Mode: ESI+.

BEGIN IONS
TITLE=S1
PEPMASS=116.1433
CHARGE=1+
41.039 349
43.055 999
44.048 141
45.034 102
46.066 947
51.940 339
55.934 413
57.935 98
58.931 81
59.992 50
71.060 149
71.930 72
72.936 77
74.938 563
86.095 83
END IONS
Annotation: Ion formula C7H18N+; adduct and structure open.

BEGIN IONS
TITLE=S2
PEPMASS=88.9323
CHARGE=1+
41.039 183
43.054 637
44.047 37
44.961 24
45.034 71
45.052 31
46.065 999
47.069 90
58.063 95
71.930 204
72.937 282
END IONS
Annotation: Reads as iron adduct ion (FeHO2+).

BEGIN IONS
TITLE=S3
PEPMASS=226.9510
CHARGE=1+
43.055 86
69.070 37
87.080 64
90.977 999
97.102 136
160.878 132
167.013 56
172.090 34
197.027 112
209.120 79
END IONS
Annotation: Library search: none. Formula: undetermined.

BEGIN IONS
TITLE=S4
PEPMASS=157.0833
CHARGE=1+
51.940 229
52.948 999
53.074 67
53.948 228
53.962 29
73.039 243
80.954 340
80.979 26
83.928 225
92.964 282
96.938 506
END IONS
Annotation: Likely inorganic or metal-containing ion.

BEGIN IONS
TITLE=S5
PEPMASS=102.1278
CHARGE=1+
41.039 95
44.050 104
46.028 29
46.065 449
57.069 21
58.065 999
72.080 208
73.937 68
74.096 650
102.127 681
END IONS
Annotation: Likely Triethylamine, CCN(CC)CC (C6H15N, [M+H]+). Likely class: Organonitrogen compounds.
Peak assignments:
41.039 C3H5+ (loss of C3H11N)
44.050 C2H6N+ (loss of C4H10)
46.065 C2H8N+ (loss of C4H8)
58.065 C3H8N+ (loss of C3H8)
72.080 C4H10N+ (loss of C2H6)
74.096 C4H12N+ (loss of C2H4)
102.127 C6H16N+ precursor
Chance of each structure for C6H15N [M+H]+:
Triethylamine, CCN(CC)CC (0.80)
not listed (0.20)

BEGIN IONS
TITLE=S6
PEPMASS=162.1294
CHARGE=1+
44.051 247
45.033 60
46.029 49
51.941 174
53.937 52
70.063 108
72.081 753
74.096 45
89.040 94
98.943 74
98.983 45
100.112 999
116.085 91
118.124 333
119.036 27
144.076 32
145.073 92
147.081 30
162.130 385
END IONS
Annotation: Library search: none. Formula: undetermined. By mass alone: 100.112 C6H14N+.

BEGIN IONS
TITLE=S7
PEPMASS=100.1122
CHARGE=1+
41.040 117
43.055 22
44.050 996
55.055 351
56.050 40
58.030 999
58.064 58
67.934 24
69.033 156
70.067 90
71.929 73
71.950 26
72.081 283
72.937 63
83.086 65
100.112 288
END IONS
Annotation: C6H14N+; most likely C6H13N as [M+H]+. No structure assigned.
Peak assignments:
44.050 C2H6N+ (loss of C4H8)
55.055 C4H7+ (loss of C2H7N)
58.064 C3H8N+ (loss of C3H6)
72.081 C4H10N+ (loss of C2H4)
83.086 C6H11+ (loss of NH3)
100.112 C6H14N+ precursor
Chance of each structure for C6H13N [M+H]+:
CC1CCCCN1 (0.13)
Cyclohexylamine, NC1CCCCC1 (0.06)
2,5-dimethylpyrrolidine, CC1CCC(C)N1 (0.03)
not listed (0.78)

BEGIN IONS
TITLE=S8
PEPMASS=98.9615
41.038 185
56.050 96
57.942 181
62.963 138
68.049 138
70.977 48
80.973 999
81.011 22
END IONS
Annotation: Likely inorganic or metal-containing ion.

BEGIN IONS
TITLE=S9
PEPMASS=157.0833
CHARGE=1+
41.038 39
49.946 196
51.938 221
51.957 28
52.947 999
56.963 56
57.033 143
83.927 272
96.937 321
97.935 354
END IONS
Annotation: Likely inorganic or metal-containing ion.

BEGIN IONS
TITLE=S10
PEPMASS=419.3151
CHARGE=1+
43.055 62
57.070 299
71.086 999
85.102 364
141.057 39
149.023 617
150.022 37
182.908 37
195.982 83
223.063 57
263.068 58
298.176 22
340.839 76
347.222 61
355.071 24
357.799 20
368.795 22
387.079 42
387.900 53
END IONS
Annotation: Tentatively Diisononyl phthalate, CC(C)CCCCCCOC(=O)c1ccccc1C(=O)OCCCCCCC(C)C or a related isomer (C26H42O4, [M+H]+). A better scan would help confirm this.
Peak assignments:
57.070 C4H9+
71.086 C5H11+
149.023 C8H5O3+
347.222 C21H31O4+ (loss of C5H12)
Chance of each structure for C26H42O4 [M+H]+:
Diisononyl phthalate, CC(C)CCCCCCOC(=O)c1ccccc1C(=O)OCCCCCCC(C)C (0.66)
Bis(3,5,5-trimethylhexyl) phthalate, CC(CCOC(=O)c1ccccc1C(=O)OCCC(C)CC(C)(C)C)CC(C)(C)C (0.07)
not listed (0.27)

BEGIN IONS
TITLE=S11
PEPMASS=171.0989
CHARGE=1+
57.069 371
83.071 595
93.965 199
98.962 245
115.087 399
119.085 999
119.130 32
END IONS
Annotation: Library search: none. Formula: undetermined. By mass alone: 115.087 C5H11N2O+, 57.069 C4H9+.

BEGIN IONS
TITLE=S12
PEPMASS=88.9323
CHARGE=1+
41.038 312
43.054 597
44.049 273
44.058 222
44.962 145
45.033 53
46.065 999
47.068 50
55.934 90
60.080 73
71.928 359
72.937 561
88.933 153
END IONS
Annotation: Reads as iron adduct ion (FeHO2+).

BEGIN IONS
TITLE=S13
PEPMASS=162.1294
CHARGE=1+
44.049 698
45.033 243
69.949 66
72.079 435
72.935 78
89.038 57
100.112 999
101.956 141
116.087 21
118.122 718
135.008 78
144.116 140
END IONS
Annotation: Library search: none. Formula: undetermined. By mass alone: 100.112 C6H14N+, 44.049 C2H6N+.

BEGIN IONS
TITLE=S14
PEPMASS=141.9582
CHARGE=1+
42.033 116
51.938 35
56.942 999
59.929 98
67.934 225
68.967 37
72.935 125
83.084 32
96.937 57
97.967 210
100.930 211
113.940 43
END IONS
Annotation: Likely inorganic or metal-containing ion.

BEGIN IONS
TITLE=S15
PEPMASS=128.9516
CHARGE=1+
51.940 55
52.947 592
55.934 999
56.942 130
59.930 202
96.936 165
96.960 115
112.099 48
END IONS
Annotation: Likely inorganic or metal-containing ion.

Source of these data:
Organism or sample type: Homo sapiens
Instrument: 6545 Q-TOF LC/MS
Data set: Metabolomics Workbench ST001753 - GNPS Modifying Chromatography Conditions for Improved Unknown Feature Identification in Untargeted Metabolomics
